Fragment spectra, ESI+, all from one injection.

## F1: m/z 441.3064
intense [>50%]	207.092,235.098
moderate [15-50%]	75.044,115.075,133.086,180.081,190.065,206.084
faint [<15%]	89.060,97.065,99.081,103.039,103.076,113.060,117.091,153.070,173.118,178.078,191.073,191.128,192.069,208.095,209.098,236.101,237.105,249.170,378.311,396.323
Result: The ion is C21H45O9+. A better scan would help confirm this. Eluted at 6.0 min.

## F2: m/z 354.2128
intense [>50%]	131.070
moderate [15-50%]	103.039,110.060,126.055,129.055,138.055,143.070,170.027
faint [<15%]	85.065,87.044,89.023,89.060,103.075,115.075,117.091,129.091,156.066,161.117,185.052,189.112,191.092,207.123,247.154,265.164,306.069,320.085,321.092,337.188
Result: Ion C15H32NO8+, likely [M+NH4]+ of C15H28O8; structure open. A better scan would help confirm this. Eluted at 6.0 min.
Peak assignments: 89.023 = C3H5O3+ | 103.039 = C4H7O3+ | 103.075 = C5H11O2+ | 115.075 = C6H11O2+ | 117.091 = C6H13O2+ | 129.055 = C6H9O3+ | 131.070 = C6H11O3+ | 143.070 = C7H11O3+ | 156.066 = C7H10NO3+ | 189.112 = C9H17O4+

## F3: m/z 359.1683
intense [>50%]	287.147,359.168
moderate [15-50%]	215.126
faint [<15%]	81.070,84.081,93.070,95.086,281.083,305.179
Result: Ion C15H28NaO8+, likely [M+Na]+ of C15H28O8; structure open. Class: Carboxylic acids and derivatives. A better scan would help confirm this. Eluted at 6.0 min.
Peak assignments: 215.126 = C9H20NaO4+ | 287.147 = C12H24NaO6+ loss of C3H4O2 | 359.168 = precursor
Chance of each structure for C15H28O8 [M+Na]+: C=COCCOCCOCCOCCOCCOCCC(=O)O, p=11% | other, p=89%

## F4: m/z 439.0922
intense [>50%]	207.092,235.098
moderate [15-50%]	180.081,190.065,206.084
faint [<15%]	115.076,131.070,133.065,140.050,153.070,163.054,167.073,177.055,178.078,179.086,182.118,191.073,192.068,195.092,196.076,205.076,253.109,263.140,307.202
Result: Ranked ion formulas (unconfirmed): C17H19N4O8S+ (score 0.65, explains 98%). Top candidate: [M+H]+ of C17H18N4O8S. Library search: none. Eluted at 6.0 min.

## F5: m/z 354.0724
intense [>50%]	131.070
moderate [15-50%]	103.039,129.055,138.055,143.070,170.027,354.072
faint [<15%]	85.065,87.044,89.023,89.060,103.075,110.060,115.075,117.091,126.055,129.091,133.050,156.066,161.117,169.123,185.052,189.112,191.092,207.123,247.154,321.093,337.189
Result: [M+H]+ of C15H13F2N3O3S; probably 4'-O-Demethyl pantoprazole sulfide, COc1c(CSc2nc3ccc(OC(F)F)cc3[nH]2)[nH]ccc1=O or a near isomer. Eluted at 6.0 min.
Peak assignments: 89.023 = C3H5O3+ | 103.039 = C4H7O3+ | 103.075 = C5H11O2+ | 110.060 = C6H8NO+ | 115.075 = C6H11O2+ | 126.055 = C6H8NO2+ | 129.055 = C6H9O3+ | 131.070 = C6H11O3+ | 138.055 = C7H8NO2+ | 143.070 = C7H11O3+ | 170.027 = C7H8NO2S+ | 185.052 = C8H7F2N2O+ | 354.072 = precursor
Chance of each structure for C15H13F2N3O3S [M+H]+: 4'-O-Demethyl pantoprazole sulfide, COc1c(CSc2nc3ccc(OC(F)F)cc3[nH]2)[nH]ccc1=O, p=39% | other, p=61%

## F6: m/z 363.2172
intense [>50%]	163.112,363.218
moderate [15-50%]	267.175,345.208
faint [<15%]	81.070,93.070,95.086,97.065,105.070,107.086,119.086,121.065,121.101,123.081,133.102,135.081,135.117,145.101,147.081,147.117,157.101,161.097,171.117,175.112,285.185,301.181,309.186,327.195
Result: Ion C21H31O5+, likely [M+H]+ of C21H30O5; structure open. Class: Steroids and steroid derivatives. Eluted at 6.0 min.
Peak assignments: 81.070 = C6H9+ | 93.070 = C7H9+ | 95.086 = C7H11+ | 97.065 = C6H9O+ | 105.070 = C8H9+ | 107.086 = C8H11+ | 119.086 = C9H11+ | 121.065 = C8H9O+ | 121.101 = C9H13+ | 123.081 = C8H11O+ | 133.102 = C10H13+ | 135.081 = C9H11O+ | 135.117 = C10H15+ | 145.101 = C11H13+ | 147.081 = C10H11O+ | 147.117 = C11H15+ | 157.101 = C12H13+ | 161.097 = C11H13O+ | 163.112 = C11H15O+ | 171.117 = C13H15+ | 175.112 = C12H15O+ | 267.175 = C19H23O+ loss of C2H8O4 | 285.185 = C19H25O2+ loss of C2H6O3 | 301.181 = C19H25O3+ loss of C2H6O2 | 309.186 = C21H25O2+ loss of 3 H2O | 327.195 = C21H27O3+ loss of 2 H2O | 345.208 = C21H29O4+ loss of H2O | 363.218 = precursor
Chance of each structure for C21H30O5 [M+H]+: CC12CCC(=O)C=C1CCC1C2C(=O)CC2(C)C1CCC2(O)C(O)CO, p=16% | CC(=O)C1C(O)C(O)C2C3CCC4=CC(=O)CCC4(C)C3C(O)CC12C, p=3% | CC12CCC(=O)C=C1CCC1C2C(=O)CC2(C)C(C(O)CO)CCC12O, p=3% | other, p=78%

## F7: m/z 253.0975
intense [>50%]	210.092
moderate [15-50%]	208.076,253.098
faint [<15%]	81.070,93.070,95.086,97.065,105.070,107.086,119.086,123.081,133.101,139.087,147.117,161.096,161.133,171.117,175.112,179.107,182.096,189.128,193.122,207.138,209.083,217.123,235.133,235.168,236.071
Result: [M+H]+ of C15H12N2O2; best candidate, uncertain: Oxcarbazepine, NC(=O)N1c2ccccc2CC(=O)c2ccccc21. Class: Benzazepines. Eluted at 6.0 min.
Peak assignments: 208.076 = C14H10NO+ loss of CH3NO | 210.092 = C14H12NO+ loss of HNCO | 253.098 = precursor
Chance of each structure for C15H12N2O2 [M+H]+: Oxcarbazepine, NC(=O)N1c2ccccc2CC(=O)c2ccccc21, p=54% | NC(=O)N1C2=CC3OC3C=C2C=Cc2ccccc21, p=11% | Carbamazepine-10,11-epoxide, NC(=O)N1c2ccccc2C2OC2c2ccccc21, p=10% | 2-Hydroxycarbamazepine, NC(=O)N1c2ccccc2C=Cc2cc(O)ccc21, p=7% | 3-Hydroxycarbamazepine, NC(=O)N1c2ccccc2C=Cc2ccc(O)cc21, p=6% | other, p=12%

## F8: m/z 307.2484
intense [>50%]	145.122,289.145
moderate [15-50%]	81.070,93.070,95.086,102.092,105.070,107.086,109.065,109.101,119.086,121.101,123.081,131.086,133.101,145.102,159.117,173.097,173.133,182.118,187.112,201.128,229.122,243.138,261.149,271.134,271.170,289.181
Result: Ion formula probably C16H35O5+. A better scan would help confirm this. Eluted at 6.0 min.
Peak assignments: 81.070 = C6H9+ | 93.070 = C7H9+ | 95.086 = C7H11+ | 105.070 = C8H9+ | 107.086 = C8H11+ | 109.065 = C7H9O+ | 109.101 = C8H13+ | 119.086 = C9H11+ | 121.101 = C9H13+ | 123.081 = C8H11O+ | 131.086 = C10H11+ | 133.101 = C10H13+ | 145.102 = C11H13+ | 145.122 = C8H17O2+ | 159.117 = C12H15+

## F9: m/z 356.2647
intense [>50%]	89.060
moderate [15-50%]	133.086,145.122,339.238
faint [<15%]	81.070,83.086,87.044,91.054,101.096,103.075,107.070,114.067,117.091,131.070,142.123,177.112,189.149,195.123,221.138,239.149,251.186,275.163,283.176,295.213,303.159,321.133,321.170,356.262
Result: [M+NH4]+ of C16H34O7, probably CCCCOCCOCCOCCOCCOCCOCCO. Class: Organooxygen compounds. Eluted at 6.1 min.
Peak assignments: 83.086 = C6H11+ | 89.060 = C4H9O2+ (piece *CCOCCO) | 101.096 = C6H13O+ (piece *CCOCCCC) | 133.086 = C6H13O3+ (piece *CCOCCOCCO) | 145.122 = C8H17O2+ (piece *CCOCCOCCCC) | 177.112 = C8H17O4+ (piece *CCOCCOCCOCCO) | 189.149 = C10H21O3+ (piece *CCOCCOCCOCCCC) | 283.176 = C12H27O7+ (piece *OCCOCCOCCOCCOCCOCCO) | 339.238 = C16H35O7+ loss of NH3 | 356.262 = precursor
Chance of each structure for C16H34O7 [M+NH4]+: CCCCOCCOCCOCCOCCOCCOCCO, p=70% | CC(C)COCCOCCOCCOCCOCCOCCO, p=3% | other, p=27%

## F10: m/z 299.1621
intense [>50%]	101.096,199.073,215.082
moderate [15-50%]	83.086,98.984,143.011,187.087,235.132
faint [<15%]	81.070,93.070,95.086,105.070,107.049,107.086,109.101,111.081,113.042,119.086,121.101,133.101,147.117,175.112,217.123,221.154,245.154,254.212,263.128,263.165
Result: [M+H]+ of C12H27O6P; best candidate, uncertain: Bis(2-butoxyethyl) hydrogen phosphate, CCCCOCCOP(=O)(O)OCCOCCCC. Class: Organic phosphoric acids and derivatives. Eluted at 6.1 min.
Peak assignments: 81.070 = C6H9+ | 83.086 = C6H11+ | 93.070 = C7H9+ | 95.086 = C7H11+ | 98.984 = H4O4P+ | 101.096 = C6H13O+ | 105.070 = C8H9+ | 107.049 = C7H7O+ | 107.086 = C8H11+ | 109.101 = C8H13+ | 111.081 = C7H11O+ | 119.086 = C9H11+ | 121.101 = C9H13+ | 133.101 = C10H13+ | 143.011 = C2H8O5P+ | 147.117 = C11H15+ | 199.073 = C6H16O5P+
Chance of each structure for C12H27O6P [M+H]+: Bis(2-butoxyethyl) hydrogen phosphate, CCCCOCCOP(=O)(O)OCCOCCCC, p=59% | other, p=41%

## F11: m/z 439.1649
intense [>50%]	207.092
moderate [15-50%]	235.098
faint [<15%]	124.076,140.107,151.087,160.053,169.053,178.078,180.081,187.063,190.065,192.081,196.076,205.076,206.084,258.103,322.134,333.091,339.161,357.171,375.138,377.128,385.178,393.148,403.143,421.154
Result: Tentatively CC(O)CCc1nc(Cl)c(CO)n1Cc1ccc(-c2ccccc2-c2nn[nH]n2)cc1 or a related isomer (C22H23ClN6O2, [M+H]+). Eluted at 6.1 min.
Peak assignments: 180.081 = C13H10N+ | 192.081 = C14H10N+ | 207.092 = C14H11N2+ | 235.098 = C14H11N4+ | 377.128 = C20H18ClN6+ loss of C2H6O2 | 385.178 = C22H21N6O+ loss of H3ClO
Chance of each structure for C22H23ClN6O2 [M+H]+: CC(O)CCc1nc(Cl)c(CO)n1Cc1ccc(-c2ccccc2-c2nn[nH]n2)cc1, p=32% | CCCC(O)c1nc(Cl)c(CO)n1Cc1ccc(-c2ccccc2-c2nn[nH]n2)cc1, p=6% | other, p=62%

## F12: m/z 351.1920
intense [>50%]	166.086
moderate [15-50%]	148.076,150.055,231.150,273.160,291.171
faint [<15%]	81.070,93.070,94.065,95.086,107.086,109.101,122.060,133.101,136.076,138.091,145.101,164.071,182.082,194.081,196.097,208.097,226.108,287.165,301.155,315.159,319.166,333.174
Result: Ion formula probably C18H27N2O5+. Eluted at 6.2 min.
Peak assignments: 93.070 = C7H9+ | 95.086 = C7H11+ | 107.086 = C8H11+ | 122.060 = C7H8NO+ | 136.076 = C8H10NO+ | 138.091 = C8H12NO+ | 148.076 = C9H10NO+ | 150.055 = C8H8NO2+ | 164.071 = C9H10NO2+ | 166.086 = C9H12NO2+ | 182.082 = C9H12NO3+ | 194.081 = C10H12NO3+ | 196.097 = C10H14NO3+ | 208.097 = C11H14NO3+ | 226.108 = C11H16NO4+ | 231.150 = C14H19N2O+ | 273.160 = C16H21N2O2+ loss of C2H6O3 | 291.171 = C16H23N2O3+ loss of C2H4O2 | 301.155 = C17H21N2O3+ loss of CH6O2 | 319.166 = C17H23N2O4+ loss of CH4O

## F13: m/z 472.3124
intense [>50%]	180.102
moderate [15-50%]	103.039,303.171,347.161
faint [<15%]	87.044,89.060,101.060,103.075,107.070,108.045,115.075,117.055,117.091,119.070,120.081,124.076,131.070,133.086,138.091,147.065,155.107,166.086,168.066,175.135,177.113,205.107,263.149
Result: Ion formula probably C21H46NO10+. Class: Carboxylic acids and derivatives. Eluted at 6.2 min.
Peak assignments: 87.044 = C4H7O2+ | 89.060 = C4H9O2+ | 101.060 = C5H9O2+ | 103.039 = C4H7O3+ | 117.055 = C5H9O3+ | 117.091 = C6H13O2+ | 131.070 = C6H11O3+ | 133.086 = C6H13O3+ | 147.065 = C6H11O4+ | 168.066 = C8H10NO3+ | 180.102 = C10H14NO2+ | 205.107 = C9H17O5+

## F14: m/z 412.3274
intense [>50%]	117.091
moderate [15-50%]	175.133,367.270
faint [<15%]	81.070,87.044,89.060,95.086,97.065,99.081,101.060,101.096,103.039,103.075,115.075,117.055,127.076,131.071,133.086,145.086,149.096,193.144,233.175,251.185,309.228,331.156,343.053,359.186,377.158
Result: Ion formula probably C20H46NO7+. Eluted at 6.2 min.
Peak assignments: 87.044 = C4H7O2+ | 115.075 = C6H11O2+ | 117.091 = C6H13O2+ | 175.133 = C9H19O3+ | 251.185 = C12H27O5+ | 367.270 = C18H39O7+ loss of C2H7N
Chance of each structure for C20H42O7 [M+NH4]+: CCOCC(C)OCC(C)OCC(C)OCC(C)OCC(C)OCC(C)O, p=32% | CCOC(C)COC(C)COC(C)COC(C)COC(C)COC(C)CO, p=15% | other, p=53%

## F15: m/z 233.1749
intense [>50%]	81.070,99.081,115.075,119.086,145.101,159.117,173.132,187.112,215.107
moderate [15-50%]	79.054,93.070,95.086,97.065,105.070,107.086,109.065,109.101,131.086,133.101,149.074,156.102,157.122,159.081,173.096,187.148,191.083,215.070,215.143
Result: Ion formula probably C12H25O4+. Eluted at 6.3 min.
Peak assignments: 79.054 = C6H7+ | 81.070 = C6H9+ | 93.070 = C7H9+ | 95.086 = C7H11+ | 97.065 = C6H9O+ | 99.081 = C6H11O+ | 105.070 = C8H9+ | 107.086 = C8H11+ | 109.065 = C7H9O+ | 109.101 = C8H13+ | 115.075 = C6H11O2+ | 119.086 = C9H11+ | 131.086 = C10H11+ | 133.101 = C10H13+ | 145.101 = C11H13+ loss of CH12O4 | 157.122 = C9H17O2+ loss of C3H8O2

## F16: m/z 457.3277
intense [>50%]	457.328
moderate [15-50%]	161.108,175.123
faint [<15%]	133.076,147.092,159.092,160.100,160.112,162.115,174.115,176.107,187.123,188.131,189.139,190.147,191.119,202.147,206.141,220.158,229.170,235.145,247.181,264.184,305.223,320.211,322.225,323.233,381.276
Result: Ion formula probably C24H45N2O6+. Eluted at 6.3 min.
Peak assignments: 133.076 = C8H9N2+ | 147.092 = C9H11N2+ | 159.092 = C10H11N2+ | 160.100 = C10H12N2+• | 160.112 = C11H14N+ | 161.108 = C10H13N2+ | 162.115 = C10H14N2+• | 174.115 = C11H14N2+• | 175.123 = C11H15N2+ | 176.107 = C11H14NO+ | 187.123 = C12H15N2+ | 188.131 = C12H16N2+• | 189.139 = C12H17N2+ | 190.147 = C12H18N2+• | 191.119 = C11H15N2O+ | 202.147 = C13H18N2+• | 206.141 = C12H18N2O+• | 220.158 = C13H20N2O+• | 229.170 = C15H21N2+ | 235.145 = C13H19N2O2+ | 247.181 = C15H23N2O+ | 264.184 = C15H24N2O2+• | 322.225 = C18H30N2O3+• | 323.233 = C18H31N2O3+ | 381.276 = C21H37N2O4+ loss of C3H8O2 | 457.328 = precursor

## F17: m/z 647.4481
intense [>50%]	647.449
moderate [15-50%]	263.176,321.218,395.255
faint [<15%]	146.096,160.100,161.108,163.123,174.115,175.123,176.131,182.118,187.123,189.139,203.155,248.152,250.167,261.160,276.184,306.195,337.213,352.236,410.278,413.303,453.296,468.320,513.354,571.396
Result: By mass alone: 163.123 C10H15N2+, 161.108 C10H13N2+, 146.096 C10H12N+. No confident formula. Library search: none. Eluted at 6.3 min.

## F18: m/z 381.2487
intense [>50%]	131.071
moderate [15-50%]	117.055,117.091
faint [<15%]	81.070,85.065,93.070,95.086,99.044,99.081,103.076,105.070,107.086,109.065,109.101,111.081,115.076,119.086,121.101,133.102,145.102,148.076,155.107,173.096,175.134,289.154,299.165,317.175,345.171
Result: Ion formula probably C18H37O8+. Eluted at 6.3 min.
Peak assignments: 81.070 = C6H9+ | 85.065 = C5H9O+ | 93.070 = C7H9+ | 103.076 = C5H11O2+ | 107.086 = C8H11+ | 109.065 = C7H9O+ | 109.101 = C8H13+ | 115.076 = C6H11O2+ | 117.055 = C5H9O3+ | 117.091 = C6H13O2+ | 131.071 = C6H11O3+ | 175.134 = C9H19O3+

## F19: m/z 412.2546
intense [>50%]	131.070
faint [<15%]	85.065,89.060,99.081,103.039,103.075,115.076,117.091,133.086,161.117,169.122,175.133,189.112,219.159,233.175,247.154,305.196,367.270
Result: Ion C18H38NO9+, likely [M+NH4]+ of C18H34O9; structure open. Eluted at 6.3 min.
Peak assignments: 103.075 = C5H11O2+ | 117.091 = C6H13O2+ | 131.070 = C6H11O3+ | 175.133 = C9H19O3+ | 189.112 = C9H17O4+

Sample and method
Source given for the study: environmental samples
Instrument: Q Exactive
Sample: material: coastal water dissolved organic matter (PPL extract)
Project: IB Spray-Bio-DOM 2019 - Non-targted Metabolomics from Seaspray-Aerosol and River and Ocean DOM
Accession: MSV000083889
